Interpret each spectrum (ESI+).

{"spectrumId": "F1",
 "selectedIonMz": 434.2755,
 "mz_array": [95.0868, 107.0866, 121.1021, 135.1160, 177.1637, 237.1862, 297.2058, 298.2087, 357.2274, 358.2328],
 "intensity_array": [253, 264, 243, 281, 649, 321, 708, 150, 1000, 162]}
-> Likely formula C21H36O8 ([M+NH4]+, ion C21H40NO8+). A better scan would help confirm this. (p = 0.70). RT 343 s.
Ranked candidates for C21H36O8 [M+NH4]+: CC(=CCCC(C)OC1OC(CO)C(O)C(O)C1O)CCC1CC(=O)OC1(C)C (0.12); something else (0.88)
Peak assignments: 357.2274 = C19H33O6+; 297.2058 = C17H29O4+; 177.1637 = C13H21+; 135.1160 = C10H15+

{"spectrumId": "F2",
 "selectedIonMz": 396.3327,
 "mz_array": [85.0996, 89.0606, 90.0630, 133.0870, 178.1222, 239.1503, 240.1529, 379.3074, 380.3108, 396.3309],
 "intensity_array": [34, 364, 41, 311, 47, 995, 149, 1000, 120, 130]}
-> Ion formula probably C20H46NO6+. A better scan would help confirm this. RT 351 s.

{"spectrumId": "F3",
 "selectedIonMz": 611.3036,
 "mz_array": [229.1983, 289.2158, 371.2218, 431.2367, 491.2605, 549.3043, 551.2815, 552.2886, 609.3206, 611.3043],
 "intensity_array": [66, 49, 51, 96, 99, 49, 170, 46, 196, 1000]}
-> Ion formula probably C29H48NaO12+. A better scan would help confirm this. (p = 0.81). RT 356 s.
Peak assignments: 611.3043 = precursor; 551.2815 = C27H44NaO10+; 549.3043 = C28H46NaO9+; 431.2367 = C23H36NaO6+; 289.2158 = C19H29O2+

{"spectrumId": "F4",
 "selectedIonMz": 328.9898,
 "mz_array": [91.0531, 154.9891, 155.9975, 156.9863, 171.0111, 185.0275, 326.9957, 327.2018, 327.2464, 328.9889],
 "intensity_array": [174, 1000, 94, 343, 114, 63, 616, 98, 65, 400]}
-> Ion formula probably C13H9Cl2N2O4+. The selected precursor is its M+2 isotope peak. (p = 0.62). RT 341 s.

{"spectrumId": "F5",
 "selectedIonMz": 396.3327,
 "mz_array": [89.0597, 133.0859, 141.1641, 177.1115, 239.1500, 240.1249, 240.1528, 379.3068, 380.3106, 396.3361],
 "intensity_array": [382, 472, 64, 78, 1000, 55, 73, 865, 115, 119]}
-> Tentatively 2-[2-[2-[2-(2-decoxyethoxy)ethoxy]ethoxy]ethoxy]ethanol, CCCCCCCCCCOCCOCCOCCOCCOCCO or a related isomer (C20H42O6, [M+NH4]+). Likely class: Organooxygen compounds. (p = 0.54). RT 351 s.
Ranked candidates for C20H42O6 [M+NH4]+: 2-[2-[2-[2-(2-decoxyethoxy)ethoxy]ethoxy]ethoxy]ethanol, CCCCCCCCCCOCCOCCOCCOCCOCCO (0.54); CCCCC(C)CCCCOCCOCCOCCOCCOCCO (0.06); CCCCCC(CCC)COCCOCCOCCOCCOCCO (0.04); something else (0.36)
Peak assignments: 379.3068 = C20H43O6+; 239.1500 = C10H23O6+; 141.1641 = C10H21+; 89.0597 = C4H9O2+

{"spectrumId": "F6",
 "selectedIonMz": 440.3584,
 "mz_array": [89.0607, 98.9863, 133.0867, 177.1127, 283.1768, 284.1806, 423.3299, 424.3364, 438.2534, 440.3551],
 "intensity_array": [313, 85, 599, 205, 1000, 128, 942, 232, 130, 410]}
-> The ion is C22H50NO7+. A better scan would help confirm this. RT 352 s.

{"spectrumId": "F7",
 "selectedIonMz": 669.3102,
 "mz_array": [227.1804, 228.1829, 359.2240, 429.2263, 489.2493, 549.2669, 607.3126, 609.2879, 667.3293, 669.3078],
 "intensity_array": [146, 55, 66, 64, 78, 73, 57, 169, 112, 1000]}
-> Ion formula probably C31H50NaO14+. A better scan would help confirm this. RT 344 s.

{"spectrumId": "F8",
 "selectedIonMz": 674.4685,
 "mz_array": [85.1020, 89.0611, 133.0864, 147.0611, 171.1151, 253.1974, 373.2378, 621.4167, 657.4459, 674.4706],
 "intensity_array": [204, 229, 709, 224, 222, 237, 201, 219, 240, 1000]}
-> The ion is C32H68NO13+. A better scan would help confirm this. RT 354 s.

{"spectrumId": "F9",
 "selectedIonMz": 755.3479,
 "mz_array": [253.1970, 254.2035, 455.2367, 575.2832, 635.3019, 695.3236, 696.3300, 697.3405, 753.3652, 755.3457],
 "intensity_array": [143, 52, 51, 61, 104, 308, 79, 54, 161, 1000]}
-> Ion formula probably C35H56NaO16+. This ion alone may not settle the call. (p = 0.62). RT 353 s.
Peak assignments: 755.3457 = precursor; 695.3236 = C33H52NaO14+; 575.2832 = C29H44NaO10+; 455.2367 = C25H36NaO6+; 254.2035 = C19H26+•

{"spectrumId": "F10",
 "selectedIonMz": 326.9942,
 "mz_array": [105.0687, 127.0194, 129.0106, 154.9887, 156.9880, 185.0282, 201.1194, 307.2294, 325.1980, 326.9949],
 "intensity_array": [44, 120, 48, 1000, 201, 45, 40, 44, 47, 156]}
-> [M+H]+ of C13H8Cl2N2O4; best candidate, uncertain: Niclosamide, O=C(Nc1ccc([N+](=O)[O-])cc1Cl)c1cc(Cl)ccc1O. Likely class: Benzene and substituted derivatives. (p = 0.57). RT 340 s.
Ranked candidates for C13H8Cl2N2O4 [M+H]+: Niclosamide, O=C(Nc1ccc([N+](=O)[O-])cc1Cl)c1cc(Cl)ccc1O (0.57); something else (0.43)
Peak assignments: 326.9949 = precursor; 154.9887 = C7H4ClO2+; 129.0106 = C6H6ClO+

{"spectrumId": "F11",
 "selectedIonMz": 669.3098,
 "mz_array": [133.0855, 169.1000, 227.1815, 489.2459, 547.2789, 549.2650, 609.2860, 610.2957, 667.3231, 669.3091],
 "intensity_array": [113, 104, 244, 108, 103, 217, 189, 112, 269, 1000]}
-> Ion formula probably C31H50NaO14+. RT 343 s.

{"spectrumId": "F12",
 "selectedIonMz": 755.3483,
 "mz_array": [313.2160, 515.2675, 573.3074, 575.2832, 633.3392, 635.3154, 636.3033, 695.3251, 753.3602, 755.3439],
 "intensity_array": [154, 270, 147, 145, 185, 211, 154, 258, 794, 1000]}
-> Ion formula probably C35H56NaO16+. This ion alone may not settle the call. RT 345 s.

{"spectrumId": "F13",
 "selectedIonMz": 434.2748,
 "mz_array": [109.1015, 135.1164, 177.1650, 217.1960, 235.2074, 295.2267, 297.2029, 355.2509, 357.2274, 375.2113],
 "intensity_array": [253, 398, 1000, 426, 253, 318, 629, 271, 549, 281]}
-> The ion is C21H40NO8+. A better scan would help confirm this. RT 339 s.

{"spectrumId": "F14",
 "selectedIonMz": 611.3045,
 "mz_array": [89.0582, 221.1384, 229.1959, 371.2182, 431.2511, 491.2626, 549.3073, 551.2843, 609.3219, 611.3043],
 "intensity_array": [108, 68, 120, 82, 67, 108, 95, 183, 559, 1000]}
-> Ion formula probably C29H48NaO12+. A better scan would help confirm this. RT 355 s.

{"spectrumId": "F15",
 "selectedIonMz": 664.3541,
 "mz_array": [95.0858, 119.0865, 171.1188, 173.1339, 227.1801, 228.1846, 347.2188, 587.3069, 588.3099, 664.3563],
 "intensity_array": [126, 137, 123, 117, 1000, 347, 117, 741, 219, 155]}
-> Ion formula probably C31H54NO14+. This ion alone may not settle the call. (p = 0.81). RT 344 s.
Peak assignments: 664.3563 = precursor; 587.3069 = C29H47O12+; 347.2188 = C21H31O4+; 227.1801 = C17H23+; 95.0858 = C7H11+

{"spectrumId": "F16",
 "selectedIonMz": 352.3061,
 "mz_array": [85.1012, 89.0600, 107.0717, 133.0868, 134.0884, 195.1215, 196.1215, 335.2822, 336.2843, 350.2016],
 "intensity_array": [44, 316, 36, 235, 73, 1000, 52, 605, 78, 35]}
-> Ion formula probably C18H42NO5+. A better scan would help confirm this. (p = 0.73). RT 352 s.
Ranked candidates for C18H38O5 [M+NH4]+: 2-[2-[2-(2-decoxyethoxy)ethoxy]ethoxy]ethanol, CCCCCCCCCCOCCOCCOCCOCCO (0.27); something else (0.73)
Peak assignments: 195.1215 = C8H19O5+; 85.1012 = C6H13+

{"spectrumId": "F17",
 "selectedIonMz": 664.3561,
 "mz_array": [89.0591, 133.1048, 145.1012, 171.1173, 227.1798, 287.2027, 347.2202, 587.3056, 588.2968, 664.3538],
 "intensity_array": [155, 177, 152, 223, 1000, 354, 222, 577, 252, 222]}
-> Ion formula probably C31H54NO14+. This ion alone may not settle the call. (p = 0.63). RT 345 s.
Peak assignments: 664.3538 = precursor; 588.2968 = C28H46NO12+; 587.3056 = C29H47O12+; 347.2202 = C21H31O4+; 227.1798 = C17H23+; 171.1173 = C13H15+; 145.1012 = C11H13+; 89.0591 = C4H9O2+

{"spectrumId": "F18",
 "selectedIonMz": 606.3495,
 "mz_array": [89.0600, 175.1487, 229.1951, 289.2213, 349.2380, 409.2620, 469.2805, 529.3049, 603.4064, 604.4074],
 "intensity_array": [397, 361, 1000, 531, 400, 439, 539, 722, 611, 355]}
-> Ion formula probably C29H52NO12+. A better scan would help confirm this. (p = 0.78). RT 355 s.
Peak assignments: 469.2805 = C25H41O8+; 409.2620 = C26H35NO3+•; 349.2380 = C21H33O4+; 229.1951 = C17H25+; 175.1487 = C13H19+; 89.0600 = C4H9O2+

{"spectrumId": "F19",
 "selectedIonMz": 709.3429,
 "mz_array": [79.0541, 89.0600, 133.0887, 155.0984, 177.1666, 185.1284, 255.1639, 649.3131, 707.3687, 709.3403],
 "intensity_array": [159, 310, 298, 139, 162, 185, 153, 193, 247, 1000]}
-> Ion formula probably C34H54NaO14+. A better scan would help confirm this. RT 355 s.

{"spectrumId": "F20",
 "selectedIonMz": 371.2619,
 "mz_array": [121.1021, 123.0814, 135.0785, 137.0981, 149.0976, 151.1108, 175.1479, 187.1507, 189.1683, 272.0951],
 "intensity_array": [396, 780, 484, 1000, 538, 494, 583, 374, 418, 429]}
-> Unknown. RT 356 s.

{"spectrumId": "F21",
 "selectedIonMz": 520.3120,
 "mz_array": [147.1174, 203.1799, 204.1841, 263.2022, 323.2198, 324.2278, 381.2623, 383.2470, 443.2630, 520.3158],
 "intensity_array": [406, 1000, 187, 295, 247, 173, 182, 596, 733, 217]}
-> The ion is C25H46NO10+. A better scan would help confirm this. (p = 0.92). RT 349 s.
Peak assignments: 520.3158 = precursor; 443.2630 = C23H39O8+; 383.2470 = C24H33NO3+•; 381.2623 = C22H37O5+; 324.2278 = C19H32O4+•; 323.2198 = C19H31O4+; 203.1799 = C15H23+; 147.1174 = C11H15+

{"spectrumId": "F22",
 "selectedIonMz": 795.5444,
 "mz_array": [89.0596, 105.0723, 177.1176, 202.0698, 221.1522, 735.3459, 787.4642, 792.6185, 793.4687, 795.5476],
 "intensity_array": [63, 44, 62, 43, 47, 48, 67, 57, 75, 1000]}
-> Ion formula probably C39H80NaO14+. This ion alone may not settle the call. RT 348 s.

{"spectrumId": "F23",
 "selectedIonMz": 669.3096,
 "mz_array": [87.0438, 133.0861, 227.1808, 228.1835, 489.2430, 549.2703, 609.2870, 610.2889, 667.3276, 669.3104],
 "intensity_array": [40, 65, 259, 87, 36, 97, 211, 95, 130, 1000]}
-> Ion formula probably C31H50NaO14+. RT 345 s.

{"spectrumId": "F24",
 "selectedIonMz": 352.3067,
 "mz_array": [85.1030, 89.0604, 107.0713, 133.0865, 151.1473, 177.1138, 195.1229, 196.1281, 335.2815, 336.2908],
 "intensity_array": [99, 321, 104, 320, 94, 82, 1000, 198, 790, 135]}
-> Ion formula probably C18H42NO5+. A better scan would help confirm this. (p = 0.73). RT 350 s.
Ranked candidates for C18H38O5 [M+NH4]+: 2-[2-[2-(2-decoxyethoxy)ethoxy]ethoxy]ethanol, CCCCCCCCCCOCCOCCOCCOCCO (0.27); something else (0.73)
Peak assignments: 195.1229 = C8H19O5+; 151.1473 = C11H19+

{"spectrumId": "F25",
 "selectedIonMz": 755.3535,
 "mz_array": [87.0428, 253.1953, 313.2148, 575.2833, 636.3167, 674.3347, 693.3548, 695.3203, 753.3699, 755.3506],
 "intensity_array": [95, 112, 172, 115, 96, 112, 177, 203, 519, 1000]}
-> Fragments with one fitting formula: 87.0428 C4H7O2+. RT 346 s.

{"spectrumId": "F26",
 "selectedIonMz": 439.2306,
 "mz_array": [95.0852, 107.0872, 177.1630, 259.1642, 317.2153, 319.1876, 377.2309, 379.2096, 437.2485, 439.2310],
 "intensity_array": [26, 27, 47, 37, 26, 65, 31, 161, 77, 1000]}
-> The ion is C21H36NaO8+. A better scan would help confirm this. (p = 0.92). RT 342 s.
Peak assignments: 439.2310 = precursor; 377.2309 = C20H34NaO5+; 319.1876 = C17H28NaO4+; 177.1630 = C13H21+; 95.0852 = C7H11+

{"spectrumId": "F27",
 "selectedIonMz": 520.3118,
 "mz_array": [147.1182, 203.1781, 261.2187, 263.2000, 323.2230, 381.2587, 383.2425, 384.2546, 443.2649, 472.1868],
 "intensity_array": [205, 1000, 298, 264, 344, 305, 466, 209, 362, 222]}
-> Ion formula probably C25H46NO10+. (p = 0.66). RT 347 s.
Peak assignments: 443.2649 = C23H39O8+; 384.2546 = C24H34NO3+; 383.2425 = C21H35O6+; 263.2000 = C17H27O2+; 203.1781 = C15H23+

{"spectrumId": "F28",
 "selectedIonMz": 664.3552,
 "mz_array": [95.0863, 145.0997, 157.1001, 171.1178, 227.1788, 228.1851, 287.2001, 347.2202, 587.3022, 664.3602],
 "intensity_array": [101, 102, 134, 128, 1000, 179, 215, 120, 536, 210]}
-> Ion formula probably C31H54NO14+. This ion alone may not settle the call. (p = 0.75). RT 344 s.
Peak assignments: 664.3602 = precursor; 587.3022 = C29H47O12+; 347.2202 = C21H31O4+; 287.2001 = C19H27O2+; 227.1788 = C17H23+; 157.1001 = C12H13+; 95.0863 = C7H11+

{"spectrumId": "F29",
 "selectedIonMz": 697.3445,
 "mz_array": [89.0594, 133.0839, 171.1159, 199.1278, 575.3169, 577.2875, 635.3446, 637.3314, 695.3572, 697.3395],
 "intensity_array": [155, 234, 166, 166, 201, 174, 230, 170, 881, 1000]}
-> Ion formula probably C33H54NaO14+. A better scan would help confirm this. RT 356 s.

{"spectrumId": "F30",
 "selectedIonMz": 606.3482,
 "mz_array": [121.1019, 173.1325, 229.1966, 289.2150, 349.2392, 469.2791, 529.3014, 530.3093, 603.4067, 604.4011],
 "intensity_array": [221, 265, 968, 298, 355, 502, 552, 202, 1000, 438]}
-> Ion formula probably C29H52NO12+. A better scan would help confirm this. RT 357 s.

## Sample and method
Organism or sample type: Homo sapiens
Instrument: maXis
Study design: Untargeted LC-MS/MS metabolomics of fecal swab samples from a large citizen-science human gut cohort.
Material: feces
Clinical group: healthy
Extract: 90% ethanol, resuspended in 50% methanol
Project: AmericanGut3K dataset
